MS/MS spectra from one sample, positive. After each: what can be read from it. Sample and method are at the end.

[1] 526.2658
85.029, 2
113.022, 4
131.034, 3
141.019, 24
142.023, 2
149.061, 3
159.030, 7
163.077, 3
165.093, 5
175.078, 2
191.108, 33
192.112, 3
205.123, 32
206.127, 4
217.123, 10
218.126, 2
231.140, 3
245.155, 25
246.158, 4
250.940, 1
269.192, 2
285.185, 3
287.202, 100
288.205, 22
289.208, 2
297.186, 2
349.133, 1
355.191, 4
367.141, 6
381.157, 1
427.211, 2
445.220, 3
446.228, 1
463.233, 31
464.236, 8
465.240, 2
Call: Likely formula C26H36O10 ([M+NH4]+, ion C26H40NO10+). Class: Prenol lipids. (p = 0.88). Retention 5.4 min.
Annotated peaks: 463.233: C25H35O8+ | 367.141: C18H23O8+ | 287.202: C19H27O2+ | 245.155: C16H21O2+ | 217.123: C14H17O2+ | 205.123: C13H17O2+ | 191.108: C12H15O2+ | 159.030: C6H7O5+ | 141.019: C6H5O4+

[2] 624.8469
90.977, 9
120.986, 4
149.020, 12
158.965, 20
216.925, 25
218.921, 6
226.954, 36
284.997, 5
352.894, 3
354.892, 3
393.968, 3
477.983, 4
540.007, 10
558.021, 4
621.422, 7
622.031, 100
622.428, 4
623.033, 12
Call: Likely inorganic or metal-containing ion. This scan alone may not settle the call. (p = 0.53). Retention 10.3 min.

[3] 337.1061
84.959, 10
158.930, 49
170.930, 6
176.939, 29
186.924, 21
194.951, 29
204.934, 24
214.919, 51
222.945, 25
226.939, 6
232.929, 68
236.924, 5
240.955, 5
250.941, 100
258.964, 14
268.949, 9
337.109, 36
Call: Tentative composition C18H18NaO5+. Another ion of the same compound would help confirm this. Much of the strong signal is not assigned to this ion. Retention 5.6 min.

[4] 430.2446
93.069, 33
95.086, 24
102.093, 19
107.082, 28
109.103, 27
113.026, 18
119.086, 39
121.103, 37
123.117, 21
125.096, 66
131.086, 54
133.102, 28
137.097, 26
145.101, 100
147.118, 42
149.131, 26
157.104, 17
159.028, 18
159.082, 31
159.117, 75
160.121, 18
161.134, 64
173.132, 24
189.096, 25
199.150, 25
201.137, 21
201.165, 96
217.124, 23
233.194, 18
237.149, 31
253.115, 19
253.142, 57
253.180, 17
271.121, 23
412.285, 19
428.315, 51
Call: The ion is C21H36NO8+. This scan alone may not settle the call. Retention 3.9 min.

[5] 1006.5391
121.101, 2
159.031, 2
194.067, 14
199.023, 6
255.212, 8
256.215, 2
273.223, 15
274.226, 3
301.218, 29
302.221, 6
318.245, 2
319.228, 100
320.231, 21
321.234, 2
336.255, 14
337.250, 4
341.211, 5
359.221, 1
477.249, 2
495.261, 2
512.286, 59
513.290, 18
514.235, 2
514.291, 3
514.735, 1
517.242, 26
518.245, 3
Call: Tentative composition C52H80NO18+. Another ion of the same compound would help confirm this. (p = 0.65). Retention 5.0 min.
Annotated peaks: 517.242: C38H31NO+• | 512.286: C26H42NO9+ | 336.255: C20H34NO3+ | 319.228: C20H31O3+ | 301.218: C20H29O2+ | 273.223: C19H29O+ | 255.212: C19H27+ | 194.067: C6H12NO6+

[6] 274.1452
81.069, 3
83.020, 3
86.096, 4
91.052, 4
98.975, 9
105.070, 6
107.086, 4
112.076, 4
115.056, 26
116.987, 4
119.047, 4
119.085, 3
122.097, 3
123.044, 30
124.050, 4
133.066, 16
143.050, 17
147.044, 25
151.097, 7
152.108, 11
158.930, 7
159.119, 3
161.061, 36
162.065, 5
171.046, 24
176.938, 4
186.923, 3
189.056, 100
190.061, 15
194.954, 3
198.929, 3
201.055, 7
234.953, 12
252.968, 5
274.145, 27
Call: Fragments with one fitting formula: 151.097 C6H15O4+, 105.070 C8H9+. Retention 4.0 min.

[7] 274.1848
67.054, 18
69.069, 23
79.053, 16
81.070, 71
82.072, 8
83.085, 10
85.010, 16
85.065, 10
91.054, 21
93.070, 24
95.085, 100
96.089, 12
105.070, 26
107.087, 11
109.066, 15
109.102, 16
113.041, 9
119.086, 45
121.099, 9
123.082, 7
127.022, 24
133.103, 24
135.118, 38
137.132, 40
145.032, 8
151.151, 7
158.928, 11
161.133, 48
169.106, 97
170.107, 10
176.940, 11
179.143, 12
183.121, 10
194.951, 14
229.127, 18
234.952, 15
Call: Tentative composition C14H28NO2S+. (p = 0.76). Retention 4.7 min.
Annotated peaks: 229.127: C12H21O2S+ | 183.121: C11H19S+ | 179.143: C12H19O+ | 169.106: C10H17S+ | 161.133: C12H17+ | 145.032: C6H9O2S+ | 137.132: C10H17+ | 135.118: C10H15+ | 127.022: C6H7OS+ | 119.086: C9H11+ | 109.102: C8H13+ | 109.066: C7H9O+ | 105.070: C8H9+ | 95.085: C7H11+ | 93.070: C7H9+ | 91.054: C7H7+ | 85.065: C5H9O+ | 85.010: C4H5S+ | 81.070: C6H9+ | 69.069: C5H9+ | 67.054: C5H7+

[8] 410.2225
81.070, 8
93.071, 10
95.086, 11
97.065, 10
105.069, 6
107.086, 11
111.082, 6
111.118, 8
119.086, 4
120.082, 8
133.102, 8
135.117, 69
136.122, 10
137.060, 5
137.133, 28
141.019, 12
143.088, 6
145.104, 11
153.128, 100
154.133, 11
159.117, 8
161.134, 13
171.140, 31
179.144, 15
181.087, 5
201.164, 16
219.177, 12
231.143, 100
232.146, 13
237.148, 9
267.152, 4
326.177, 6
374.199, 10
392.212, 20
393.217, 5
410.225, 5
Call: Likely formula C18H35NO7S ([M+H]+, ion C18H36NO7S+). (p = 0.75). Retention 4.2 min.
Annotated peaks: 410.225: C18H36NO7S+ precursor | 392.212: C18H34NO6S+ | 374.199: C18H32NO5S+ | 231.143: C12H23O2S+ | 201.164: C15H21+ | 181.087: C10H13O3+ | 179.144: C12H19O+ | 161.134: C12H17+ | 159.117: C12H15+ | 153.128: C10H17O+ | 141.019: C6H5O4+ | 137.133: C10H17+ | 137.060: C8H9O2+ | 135.117: C10H15+ | 133.102: C10H13+ | 119.086: C9H11+ | 111.118: C8H15+ | 111.082: C7H11O+ | 107.086: C8H11+ | 97.065: C6H9O+ | 95.086: C7H11+ | 93.071: C7H9+ | 81.070: C6H9+

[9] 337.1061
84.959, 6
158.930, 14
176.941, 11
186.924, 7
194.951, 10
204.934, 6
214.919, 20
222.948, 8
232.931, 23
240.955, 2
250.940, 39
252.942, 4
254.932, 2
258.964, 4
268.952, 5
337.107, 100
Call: The ion is C18H18NaO5+. This scan alone may not settle the call. Much of the strong signal is not assigned to this ion. Retention 6.0 min.

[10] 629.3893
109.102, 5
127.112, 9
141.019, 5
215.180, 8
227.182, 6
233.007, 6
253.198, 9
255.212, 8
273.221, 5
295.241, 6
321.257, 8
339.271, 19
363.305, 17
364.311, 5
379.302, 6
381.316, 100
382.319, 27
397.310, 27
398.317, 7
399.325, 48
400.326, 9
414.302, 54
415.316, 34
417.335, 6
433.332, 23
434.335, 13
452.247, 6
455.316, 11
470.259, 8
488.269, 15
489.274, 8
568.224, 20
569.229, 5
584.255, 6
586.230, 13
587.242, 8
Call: Tentative composition C33H57O11+. This scan alone may not settle the call. Much of the strong signal is not assigned to this ion. Retention 4.8 min.

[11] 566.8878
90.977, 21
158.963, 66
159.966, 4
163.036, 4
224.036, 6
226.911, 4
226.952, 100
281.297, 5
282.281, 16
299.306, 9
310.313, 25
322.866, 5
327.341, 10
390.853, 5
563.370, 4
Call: Likely inorganic or metal-containing ion. (p = 0.80). Retention 9.8 min.

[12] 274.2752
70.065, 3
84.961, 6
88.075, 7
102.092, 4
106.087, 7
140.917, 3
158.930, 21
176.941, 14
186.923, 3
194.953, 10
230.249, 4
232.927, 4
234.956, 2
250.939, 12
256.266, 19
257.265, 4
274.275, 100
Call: The ion is C16H36NO2+. Retention 5.2 min.

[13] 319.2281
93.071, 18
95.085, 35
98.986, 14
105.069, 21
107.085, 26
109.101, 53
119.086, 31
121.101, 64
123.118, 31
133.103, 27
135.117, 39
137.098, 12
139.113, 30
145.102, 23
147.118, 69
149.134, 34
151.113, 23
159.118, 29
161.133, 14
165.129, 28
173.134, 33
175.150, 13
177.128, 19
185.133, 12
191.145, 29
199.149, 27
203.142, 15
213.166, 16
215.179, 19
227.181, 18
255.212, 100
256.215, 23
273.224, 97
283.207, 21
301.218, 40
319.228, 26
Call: Likely formula C20H30O3 ([M+H]+, ion C20H31O3+). Class: Prenol lipids. (p = 0.76). Retention 5.0 min.
Ranked candidates: 12% Isosteviol, CC12CCC3C(CCC4C(C)(C(=O)O)CCCC34C)(CC1=O)C2 as [M+H]+ | 9% Steviol, C=C1CC23CCC4C(C)(C(=O)O)CCCC4(C)C2CCC1(O)C3 as [M+H]+ | 7% C=C1CCC2C(C)(C(=O)O)CCCC2(C)C1CCC(=CCO)CO as [M+H-H2O]+ | 5% CC(C)C1=CC2(O)CCC3C(C)(C)CCCC34C(=O)OC24CC1 as [M+H]+ | 67% none of these
Annotated peaks: 319.228: C20H31O3+ precursor | 301.218: C20H29O2+ | 283.207: C20H27O+ | 255.212: C19H27+ | 227.181: C17H23+ | 215.179: C16H23+ | 199.149: C15H19+ | 191.145: C13H19O+ | 185.133: C14H17+ | 177.128: C12H17O+ | 173.134: C13H17+ | 165.129: C11H17O+ | 161.133: C12H17+ | 159.118: C12H15+ | 151.113: C10H15O+ | 149.134: C11H17+ | 147.118: C11H15+ | 145.102: C11H13+ | 135.117: C10H15+ | 133.103: C10H13+ | 123.118: C9H15+ | 121.101: C9H13+ | 119.086: C9H11+ | 107.085: C8H11+ | 95.085: C7H11+ | 93.071: C7H9+

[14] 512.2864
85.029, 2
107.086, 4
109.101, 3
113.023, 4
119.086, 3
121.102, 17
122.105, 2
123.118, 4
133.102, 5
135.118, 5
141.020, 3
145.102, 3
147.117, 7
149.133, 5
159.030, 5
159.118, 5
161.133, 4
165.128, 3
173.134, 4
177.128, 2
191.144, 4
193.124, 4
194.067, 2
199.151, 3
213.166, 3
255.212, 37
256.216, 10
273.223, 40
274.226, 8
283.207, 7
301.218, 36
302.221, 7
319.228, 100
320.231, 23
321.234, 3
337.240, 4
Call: Likely formula C26H38O9 ([M+NH4]+, ion C26H42NO9+). (p = 0.89). Retention 5.0 min.
Annotated peaks: 319.228: C20H31O3+ | 301.218: C20H29O2+ | 283.207: C20H27O+ | 273.223: C19H29O+ | 255.212: C19H27+ | 193.124: C12H17O2+ | 173.134: C13H17+ | 159.118: C12H15+ | 159.030: C6H7O5+ | 149.133: C11H17+ | 147.117: C11H15+ | 135.118: C10H15+ | 133.102: C10H13+ | 121.102: C9H13+ | 113.023: C5H5O3+ | 107.086: C8H11+

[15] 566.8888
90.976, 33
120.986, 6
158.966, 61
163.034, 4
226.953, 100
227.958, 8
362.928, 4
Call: Likely inorganic or metal-containing ion. (p = 0.80). Retention 10.3 min.

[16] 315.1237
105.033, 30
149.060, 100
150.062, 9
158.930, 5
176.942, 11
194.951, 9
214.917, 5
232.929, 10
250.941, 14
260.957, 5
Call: Likely Diethylene glycol dibenzoate, O=C(OCCOCCOC(=O)c1ccccc1)c1ccccc1 (C18H18O5, [M+H]+). This scan alone may not settle the call. (p = 0.83). Retention 6.0 min.
Ranked candidates for C18H18O5 [M+H]+: 83% Diethylene glycol dibenzoate, O=C(OCCOCCOC(=O)c1ccccc1)c1ccccc1 | 17% none of these
Annotated peaks: 149.060: C9H9O2+

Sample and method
Organism: Homo sapiens
Mass spectrometer: impact
Clinical group: type 1 diabetes
Method: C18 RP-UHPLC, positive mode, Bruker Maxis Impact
Material: Urine
Title: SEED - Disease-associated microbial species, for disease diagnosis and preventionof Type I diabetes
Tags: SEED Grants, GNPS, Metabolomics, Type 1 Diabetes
